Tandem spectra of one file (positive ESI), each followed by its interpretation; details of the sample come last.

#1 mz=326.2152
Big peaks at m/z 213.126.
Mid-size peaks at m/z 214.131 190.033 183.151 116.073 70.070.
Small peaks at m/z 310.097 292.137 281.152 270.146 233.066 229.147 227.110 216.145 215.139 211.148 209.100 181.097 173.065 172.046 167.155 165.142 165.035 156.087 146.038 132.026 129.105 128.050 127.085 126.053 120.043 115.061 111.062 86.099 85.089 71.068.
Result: Tentative composition C21H28NO2+. This scan alone may not settle the call. Retention 121 s.

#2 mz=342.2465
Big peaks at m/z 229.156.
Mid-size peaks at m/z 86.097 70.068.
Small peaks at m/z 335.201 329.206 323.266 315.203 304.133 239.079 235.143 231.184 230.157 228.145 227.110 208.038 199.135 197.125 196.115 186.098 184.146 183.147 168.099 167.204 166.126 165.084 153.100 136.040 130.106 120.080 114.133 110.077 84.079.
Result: Tentative composition C22H32NO2+. This scan alone may not settle the call. Retention 144 s.

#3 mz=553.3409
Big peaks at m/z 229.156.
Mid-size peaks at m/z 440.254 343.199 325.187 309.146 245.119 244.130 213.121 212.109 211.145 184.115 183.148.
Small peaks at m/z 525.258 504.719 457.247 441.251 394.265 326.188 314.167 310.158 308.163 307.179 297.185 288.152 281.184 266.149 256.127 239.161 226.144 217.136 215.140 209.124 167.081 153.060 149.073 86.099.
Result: Tentative composition C26H45N6O7+. This scan alone may not settle the call. Retention 144 s.
Ranked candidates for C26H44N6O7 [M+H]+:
- CC(C)CC(N)C(=O)N1CCCC1C(=O)NC(C(=O)N1CCCC1C(=O)NC(CCC(N)=O)C(=O)O)C(C)C (26%)
- CCC(C)C(N)C(=O)N1CCCC1C(=O)NC(C(=O)N1CCCC1C(=O)NC(CCC(N)=O)C(=O)O)C(C)C (in silico) (3%)
- other (71%)

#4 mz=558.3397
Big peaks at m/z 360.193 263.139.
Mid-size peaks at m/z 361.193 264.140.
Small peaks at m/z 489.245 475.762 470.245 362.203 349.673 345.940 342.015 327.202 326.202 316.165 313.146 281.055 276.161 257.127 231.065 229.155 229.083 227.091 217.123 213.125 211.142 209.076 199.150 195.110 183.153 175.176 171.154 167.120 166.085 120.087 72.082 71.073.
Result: Tentative composition C28H44N7O5+. Another ion of the same compound would help confirm this. Retention 163 s.

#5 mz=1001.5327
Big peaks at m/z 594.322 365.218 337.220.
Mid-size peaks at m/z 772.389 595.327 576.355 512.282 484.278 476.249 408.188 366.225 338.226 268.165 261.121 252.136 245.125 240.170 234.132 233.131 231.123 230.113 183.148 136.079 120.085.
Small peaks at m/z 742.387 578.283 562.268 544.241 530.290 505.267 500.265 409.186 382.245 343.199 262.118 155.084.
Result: Tentative composition C47H73N10O14+. The call may need more than this one scan. Retention 172 s.
Ranked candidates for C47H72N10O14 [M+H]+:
- CC(C)CC(NC(=O)C(NC(=O)C1CCCN1C(=O)C(CCC(=O)O)NC(=O)C(CCC(N)=O)NC(=O)C(N)Cc1ccc(O)cc1)C(C)C)C(=O)NCC(=O)N1CCCC1C(=O)NC(C(=O)O)C(C)C (23%)
- other (77%)

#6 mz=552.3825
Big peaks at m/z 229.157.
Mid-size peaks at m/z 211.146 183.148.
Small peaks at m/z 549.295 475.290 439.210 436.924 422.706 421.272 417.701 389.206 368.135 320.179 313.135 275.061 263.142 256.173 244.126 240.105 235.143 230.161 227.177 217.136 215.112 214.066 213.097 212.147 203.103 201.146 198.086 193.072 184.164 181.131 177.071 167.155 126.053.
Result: Likely formula C28H49N5O6 ([M+H]+, ion C28H50N5O6+). This scan alone may not settle the call. Retention 181 s.
Ranked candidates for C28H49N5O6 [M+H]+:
- CCC(C)C(N)C(=O)N1CCCC1C(=O)NC(C(=O)N1CCCC1C(=O)NC(C(=O)O)C(C)CC)C(C)CC (in silico) (11%)
- CC(C)CC(N)C(=O)N1CCCC1C(=O)NC(CC(C)C)C(=O)N1CCCC1C(=O)NC(CC(C)C)C(=O)O (4%)
- other (85%)

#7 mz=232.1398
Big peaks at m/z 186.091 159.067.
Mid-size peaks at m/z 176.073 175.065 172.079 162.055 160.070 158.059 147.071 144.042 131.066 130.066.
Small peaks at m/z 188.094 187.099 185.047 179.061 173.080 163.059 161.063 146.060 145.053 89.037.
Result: Reads as calcium adduct ion (CaC13H22N+). This scan alone may not settle the call. Retention 204 s.

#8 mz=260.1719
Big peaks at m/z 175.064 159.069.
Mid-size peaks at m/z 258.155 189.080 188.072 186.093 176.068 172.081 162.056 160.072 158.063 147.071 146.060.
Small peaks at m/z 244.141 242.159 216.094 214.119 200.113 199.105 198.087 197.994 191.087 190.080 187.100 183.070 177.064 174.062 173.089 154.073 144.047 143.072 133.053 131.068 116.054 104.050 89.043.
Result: Reads as calcium adduct ion (CaC15H26N+). Retention 208 s.

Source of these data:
Source: Pseudomonas aeruginosa
MS platform: microTOF LC
Study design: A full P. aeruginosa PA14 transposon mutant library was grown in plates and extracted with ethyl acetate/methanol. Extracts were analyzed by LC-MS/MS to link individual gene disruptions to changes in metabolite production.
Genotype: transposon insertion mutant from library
Strain: PA14
Extract: ethyl acetate/methanol
Project: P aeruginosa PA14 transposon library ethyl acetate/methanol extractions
